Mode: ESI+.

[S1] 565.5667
{"msms": {"281.2931": [14, "C18H37N2+"], "282.2781": [91, "C18H36NO+"], "283.2809": 24, "299.3055": [22, "C18H39N2O+"], "300.2978": 7, "309.3249": [12, "C20H41N2+"], "310.3088": [100, "C20H40NO+"], "311.3126": 14, "327.3365": [19, "C20H43N2O+"], "565.5681": 14}}
ID: [M+H]+ of C36H72N2O2; a weak lead is N-[2-(hexadecanoylamino)ethyl]octadecanamide, CCCCCCCCCCCCCCCCCC(=O)NCCNC(=O)CCCCCCCCCCCCCCC or something close to it. This scan alone may not settle the call. Eluted at 9.5 min.
Possible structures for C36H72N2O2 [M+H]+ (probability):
N-[2-(hexadecanoylamino)ethyl]octadecanamide, CCCCCCCCCCCCCCCCCC(=O)NCCNC(=O)CCCCCCCCCCCCCCC 0.69
other 0.31

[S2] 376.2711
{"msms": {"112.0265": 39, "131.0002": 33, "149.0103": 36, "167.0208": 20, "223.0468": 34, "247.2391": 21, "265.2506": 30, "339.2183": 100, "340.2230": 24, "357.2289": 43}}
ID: Unknown. Eluted at 8.0 min.

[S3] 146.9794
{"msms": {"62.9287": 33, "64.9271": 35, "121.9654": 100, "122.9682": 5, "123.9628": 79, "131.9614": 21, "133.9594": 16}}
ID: Reads as inorganic or metal-containing ion. Eluted at 12.1 min.

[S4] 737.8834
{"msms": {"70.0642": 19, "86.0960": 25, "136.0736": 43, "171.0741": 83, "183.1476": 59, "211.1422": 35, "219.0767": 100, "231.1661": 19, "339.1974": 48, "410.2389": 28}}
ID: Small ions: 86.0960 C5H12N+, 70.0642 C4H8N+. Possible markers: 86.0960 (leucine or isoleucine immonium), 70.0642 (proline immonium). Eluted at 5.1 min.

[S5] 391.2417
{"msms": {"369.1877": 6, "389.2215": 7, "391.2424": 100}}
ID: Ion formula probably C21H36NaO5+. This scan alone may not settle the call. Eluted at 6.3 min.

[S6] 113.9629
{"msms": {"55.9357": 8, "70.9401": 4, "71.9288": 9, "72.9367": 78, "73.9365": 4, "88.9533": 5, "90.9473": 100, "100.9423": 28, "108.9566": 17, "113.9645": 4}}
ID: Reads as inorganic or metal-containing ion. Eluted at 12.3 min.

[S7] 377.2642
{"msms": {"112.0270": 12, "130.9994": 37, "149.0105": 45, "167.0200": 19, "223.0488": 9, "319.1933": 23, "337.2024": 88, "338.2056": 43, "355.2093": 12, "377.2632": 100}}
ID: Ion formula C21H38NaO4+; adduct and structure open. This ion alone may not settle the call. Much of the strong signal is not assigned to this ion. Eluted at 7.6 min.

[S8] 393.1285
{"msms": {"95.0847": 4, "107.0472": 4, "179.0316": [100, "C9H7O4+"], "180.0344": 15, "229.1300": 11, "257.0789": [6, "C15H13O4+ (loss of C8H8O2)"], "288.1461": 5, "289.1496": 17, "299.0907": [10, "C17H15O5+ (loss of C6H6O)"]}}
ID: Ion C23H21O6+, likely [M+H]+ of C23H20O6; structure open. Likely class: Diarylheptanoids. Eluted at 5.3 min.
Possible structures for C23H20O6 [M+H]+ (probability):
COc1cc(O)c(Cc2ccccc2O)c(O)c1C(=O)C=Cc1ccc(O)cc1 0.07
COc1cc(O)c(Cc2ccccc2O)c2c1C(=O)CC(c1ccc(O)cc1)O2 (in silico) 0.04
Methylphelligrin B, COc1cc(O)c2c(c1Cc1ccccc1O)OC(c1ccc(O)cc1)CC2=O 0.04
other 0.85

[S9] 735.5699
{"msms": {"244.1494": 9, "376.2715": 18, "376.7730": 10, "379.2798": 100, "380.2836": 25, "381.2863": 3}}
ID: Ion formula probably C42H80NaO8+. This scan alone may not settle the call. Eluted at 8.0 min.

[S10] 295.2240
{"msms": {"81.0678": [19, "C6H9+"], "91.0526": [28, "C7H7+"], "93.0682": [28, "C7H9+"], "95.0842": [30, "C7H11+"], "135.1141": [28, "C10H15+ (loss of C8H16O3)"], "147.1143": [19, "C11H15+ (loss of C7H16O3)"], "151.1090": [100, "C10H15O+ (loss of C8H16O2)"], "163.1100": [24, "C11H15O+ (loss of C7H16O2)"], "179.1399": [20, "C12H19O+ (loss of C6H12O2)"], "277.2142": [22, "C18H29O2+ (loss of H2O)"]}}
ID: Ion C18H31O3+, likely [M+H]+ of C18H30O3; structure open. Eluted at 6.8 min.

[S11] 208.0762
{"msms": {"137.0269": 3, "152.0149": [4, "C7H6NOS+ (loss of C4H8)"], "165.0220": 87, "165.9931": 4, "166.0254": 5, "178.0299": [39, "C9H8NOS+ (loss of C2H6)"], "192.0458": [15, "C10H10NOS+ (loss of CH4)"], "193.0522": 22, "208.0763": [100, "C11H14NOS+ (precursor)"]}}
ID: Ion C11H14NOS+, likely [M+H]+ of C11H13NOS; structure open. This scan alone may not settle the call. Eluted at 5.1 min.

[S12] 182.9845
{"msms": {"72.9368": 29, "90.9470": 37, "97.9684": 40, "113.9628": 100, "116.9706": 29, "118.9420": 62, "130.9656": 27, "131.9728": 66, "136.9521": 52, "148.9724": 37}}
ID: Reads as inorganic or metal-containing ion. Eluted at 12.3 min.

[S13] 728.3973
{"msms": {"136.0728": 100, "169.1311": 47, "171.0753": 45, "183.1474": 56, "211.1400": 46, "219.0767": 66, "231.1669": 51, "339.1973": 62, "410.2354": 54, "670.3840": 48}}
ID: Unknown. Eluted at 5.1 min.

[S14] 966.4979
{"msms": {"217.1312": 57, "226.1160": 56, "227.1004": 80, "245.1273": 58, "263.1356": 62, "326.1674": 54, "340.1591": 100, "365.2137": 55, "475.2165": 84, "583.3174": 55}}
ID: No confident match or formula. Eluted at 4.9 min.

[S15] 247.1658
{"msms": {"83.0600": 4, "107.0565": 5, "124.0855": [100, "C6H10N3+ (loss of C6H9N3)"], "125.0900": 4, "148.0859": [28, "C8H10N3+ (loss of C4H9N3)"], "149.0891": 5, "162.9889": 4, "165.1133": [13, "C8H13N4+ (loss of C4H6N2)"], "189.1107": 3}}
ID: Ion formula probably C12H19N6+. Eluted at 12.1 min.

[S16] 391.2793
{"msms": {"133.0986": [26, "C10H13+"], "135.1142": [20, "C10H15+"], "145.0980": [19, "C11H13+"], "147.1143": [21, "C11H15+"], "159.1147": [53, "C12H15+"], "161.1300": [21, "C12H17+"], "337.2490": [20, "C24H33O+ (loss of 3 H2O)"], "355.2592": [100, "C24H35O2+ (loss of 2 H2O)"], "356.2621": 21, "373.2695": [19, "C24H37O3+ (loss of H2O)"]}}
ID: Ion formula C24H39O4+; adduct and structure open. Likely class: Steroids and steroid derivatives. This scan alone may not settle the call. Eluted at 4.9 min.

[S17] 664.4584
{"msms": {"89.0591": [39, "C4H9O2+"], "121.0626": [26, "C8H9O+"], "133.0840": [87, "C6H13O3+"], "165.0880": [43, "C10H13O2+"], "177.1099": [36, "C8H17O4+"], "233.1893": [79, "C16H25O+"], "277.2138": [100, "C18H29O2+"], "278.2166": 31, "647.4309": [31, "C34H63O11+ (loss of NH3)"], "664.4553": [41, "C34H66NO11+ (precursor)"]}}
ID: Tentatively Oxtoxynol-10, CC(C)(C)CC(C)(C)c1ccc(OCCOCCOCCOCCOCCOCCOCCOCCOCCOCCO)cc1 (C34H62O11, [M+NH4]+). Likely class: Benzene and substituted derivatives. Eluted at 6.7 min.
Possible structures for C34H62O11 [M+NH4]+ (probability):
Oxtoxynol-10, CC(C)(C)CC(C)(C)c1ccc(OCCOCCOCCOCCOCCOCCOCCOCCOCCOCCO)cc1 0.56
CCCCCCCCc1ccc(OCCOCCOCCOCCOCCOCCOCCOCCOCCOCCO)cc1 0.10
CCCCCC(C)(C)c1ccc(OCCOCCOCCOCCOCCOCCOCCOCCOCCOCCO)cc1 0.04
other 0.30

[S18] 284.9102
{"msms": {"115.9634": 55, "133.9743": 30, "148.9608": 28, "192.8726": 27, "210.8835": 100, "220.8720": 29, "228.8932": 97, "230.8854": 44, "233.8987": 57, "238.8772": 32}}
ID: Reads as inorganic or metal-containing ion. Eluted at 10.9 min.

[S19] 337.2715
{"msms": {"81.0689": [50, "C6H9+"], "93.0690": [19, "C7H9+"], "95.0841": [67, "C7H11+"], "107.0844": [20, "C8H11+"], "109.0995": [40, "C8H13+"], "119.0837": [19, "C9H11+"], "121.0991": [22, "C9H13+"], "133.0995": [27, "C10H13+"], "147.1150": [19, "C11H15+ (loss of C10H22O3)"], "337.2704": [100, "C21H37O3+ (precursor)"]}}
ID: Tentatively the lipid MG 18:2 (C21H38O4, [M+H-H2O]+). Eluted at 7.5 min.

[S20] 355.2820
{"msms": {"81.0685": [60, "C6H9+"], "95.0841": [100, "C7H11+"], "107.0839": [44, "C8H11+"], "109.0996": [83, "C8H13+"], "121.0992": [40, "C9H13+"], "133.0991": [59, "C10H13+"], "147.1145": [51, "C11H15+"], "161.1309": [43, "C12H17+ (loss of C9H22O4)"], "245.2244": [61, "C18H29+ (loss of C3H10O4)"], "263.2346": [96, "C18H31O+ (loss of C3H8O3)"]}}
ID: Ion C21H39O4+, likely [M+H]+ of C21H38O4; structure open. Eluted at 7.5 min.

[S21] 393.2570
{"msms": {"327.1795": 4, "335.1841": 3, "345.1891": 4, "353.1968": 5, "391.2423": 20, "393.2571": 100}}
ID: Ion formula probably C21H38NaO5+. This scan alone may not settle the call. Eluted at 6.5 min.

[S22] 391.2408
{"msms": {"67.0507": 3, "81.0687": [7, "C6H9+"], "95.0844": [4, "C7H11+"], "109.0972": 5, "135.1162": [3, "C10H15+"], "147.1166": [3, "C11H15+"], "149.0095": 6, "163.1452": 3, "391.2409": [100, "C21H36NaO5+ (precursor)"]}}
ID: Tentatively the lipid MG 18:3;O (C21H36O5, [M+Na]+). This ion alone may not settle the call. Eluted at 6.4 min.

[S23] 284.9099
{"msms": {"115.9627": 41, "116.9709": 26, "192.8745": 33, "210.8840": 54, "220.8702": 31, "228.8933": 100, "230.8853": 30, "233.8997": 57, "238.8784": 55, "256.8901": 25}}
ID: Reads as inorganic or metal-containing ion. Eluted at 10.4 min.

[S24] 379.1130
{"msms": {"107.0468": [5, "C7H7O+"], "141.0139": 4, "147.0418": [7, "C9H7O2+"], "153.0145": 8, "165.0155": [100, "C8H5O4+"], "166.0181": 8, "183.0262": [16, "C8H7O5+ (loss of C14H12O)"], "273.0721": [18, "C15H13O5+ (loss of C7H6O)"], "274.0760": 4, "285.0727": [13, "C16H13O5+ (loss of C6H6O)"]}}
ID: Ion C22H19O6+, likely [M+H]+ of C22H18O6; structure open. Likely class: Diarylheptanoids. This scan alone may not settle the call. Eluted at 5.0 min.

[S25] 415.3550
{"msms": {"123.0791": [6, "C8H11O+"], "151.0743": [100, "C9H11O2+"], "152.0764": 11, "165.0903": 4, "177.0910": [11, "C11H13O2+"], "191.1057": [22, "C12H15O2+"], "205.1204": [7, "C13H17O2+"]}}
ID: Ion C28H47O2+, likely [M+H]+ of C28H46O2; structure open. Likely class: Prenol lipids. Eluted at 8.7 min.
Possible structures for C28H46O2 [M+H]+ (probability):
CC(C)=CCCC(C)CCCC(C)CCCC1(C)CCc2cc(O)c(C)c(C)c2O1 0.19
CC(C)=CCCC(C)CCCC(C)CCCC1(C)CCc2c(C)c(O)cc(C)c2O1 0.13
other 0.68

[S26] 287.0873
{"msms": {"119.0468": [15, "C8H7O+ (loss of C8H8O4)"], "147.0423": [36, "C9H7O2+ (loss of C7H8O3)"], "167.0315": [100, "C8H7O4+ (loss of C8H8O)"], "168.0347": 6, "224.1223": 4, "287.0899": [16, "C16H15O5+ (precursor)"]}}
ID: Tentatively Sakuranetin, COc1cc(O)c2c(c1)OC(c1ccc(O)cc1)CC2=O (C16H14O5, [M+H]+). Likely class: Flavonoids. Eluted at 5.2 min.
Possible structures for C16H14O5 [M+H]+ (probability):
Sakuranetin, COc1cc(O)c2c(c1)OC(c1ccc(O)cc1)CC2=O 0.57
other 0.43

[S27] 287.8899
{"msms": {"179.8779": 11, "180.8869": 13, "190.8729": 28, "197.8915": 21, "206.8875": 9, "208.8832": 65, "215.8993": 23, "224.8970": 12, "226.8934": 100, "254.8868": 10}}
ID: Reads as inorganic or metal-containing ion. Eluted at 12.4 min.

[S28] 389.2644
{"msms": {"143.0828": [30, "C11H11+"], "145.0987": [27, "C11H13+"], "197.1300": [27, "C15H17+ (loss of C9H20O4)"], "227.1404": [31, "C16H19O+ (loss of C8H18O3)"], "245.1498": [27, "C16H21O2+ (loss of C8H16O2)"], "317.2224": [40, "C24H29+ (loss of H8O4)"], "335.2328": [94, "C24H31O+ (loss of 3 H2O)"], "353.2434": [100, "C24H33O2+ (loss of 2 H2O)"], "354.2461": 36, "371.2534": [40, "C24H35O3+ (loss of H2O)"]}}
ID: [M+H-H2O]+ of C24H38O5, probably 7-Ketodeoxycholic acid, CC(CCC(=O)O)C1CCC2C3C(=O)CC4CC(O)CCC4(C)C3CC(O)C12C. Likely class: Steroids and steroid derivatives. Eluted at 4.9 min.
Possible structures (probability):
7-Ketodeoxycholic acid, CC(CCC(=O)O)C1CCC2C3C(=O)CC4CC(O)CCC4(C)C3CC(O)C12C as [M+H-H2O]+ 0.74
9(11),(5beta)-Cholenic acid-3alpha-ol-12-one, CC(CCC(=O)O)C1CCC2C3CCC4CC(O)CCC4(C)C3=CC(=O)C12C as [M+H]+ 0.04
other 0.22

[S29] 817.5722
{"msms": {"337.2487": 4, "355.2591": [100, "C24H35O2+"], "356.2627": 28, "357.2656": 3, "373.2696": [56, "C24H37O3+"], "374.2730": 16}}
ID: Ion formula probably C48H81O10+. Eluted at 5.2 min.
Possible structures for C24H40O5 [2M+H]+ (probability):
cholic acid, CC(CCC(=O)O)C1CCC2C3C(O)CC4CC(O)CCC4(C)C3CC(O)C12C 0.30
other 0.70

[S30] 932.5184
{"msms": {"136.0734": [100, "C8H10NO+"], "169.1311": [93, "C9H17N2O+"], "183.1468": [84, "C10H19N2O+"], "197.1260": 83, "211.1417": 56, "231.1658": 45, "292.1247": 57, "339.1997": 59, "410.2366": 53, "914.5066": [48, "C45H72N9O9S+ (loss of H2O)"]}}
ID: Ion formula probably C45H74N9O10S+. This spectrum alone may not be enough to confirm it. Eluted at 5.1 min.

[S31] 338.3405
{"msms": {"83.0847": [60, "C6H11+"], "95.0844": [55, "C7H11+"], "97.1002": [69, "C7H13+"], "100.0746": [50, "C5H10NO+"], "111.0793": [48, "C7H11O+"], "114.0902": [72, "C6H12NO+"], "121.1001": [65, "C9H13+"], "135.1152": [100, "C10H15+"], "149.1313": [64, "C11H17+ (loss of C11H27NO)"], "338.3406": [92, "C22H44NO+ (precursor)"]}}
ID: Tentatively the lipid FA 22:1 amide (C22H43NO, [M+H]+). Eluted at 9.2 min.

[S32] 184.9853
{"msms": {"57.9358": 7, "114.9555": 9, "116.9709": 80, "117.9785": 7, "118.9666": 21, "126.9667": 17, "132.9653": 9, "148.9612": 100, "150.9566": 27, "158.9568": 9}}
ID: Reads as inorganic or metal-containing ion. Eluted at 12.2 min.

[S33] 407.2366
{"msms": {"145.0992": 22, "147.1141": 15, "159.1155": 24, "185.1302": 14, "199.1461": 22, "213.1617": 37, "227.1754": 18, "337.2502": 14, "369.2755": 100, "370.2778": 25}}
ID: Precursor loses C6H12O6 to 227.1754. Eluted at 6.0 min.

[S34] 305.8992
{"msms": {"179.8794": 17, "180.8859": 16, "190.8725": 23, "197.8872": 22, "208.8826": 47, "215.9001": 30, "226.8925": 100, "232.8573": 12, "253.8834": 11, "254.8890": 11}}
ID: Reads as inorganic or metal-containing ion. Eluted at 12.3 min.

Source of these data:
Organism: Mus musculus
Instrument: impact
Study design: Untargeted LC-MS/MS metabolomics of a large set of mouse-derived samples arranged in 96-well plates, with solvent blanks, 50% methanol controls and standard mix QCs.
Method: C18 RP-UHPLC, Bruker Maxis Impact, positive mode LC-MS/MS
Tags: GNPS, Metabolomics, mus musculus
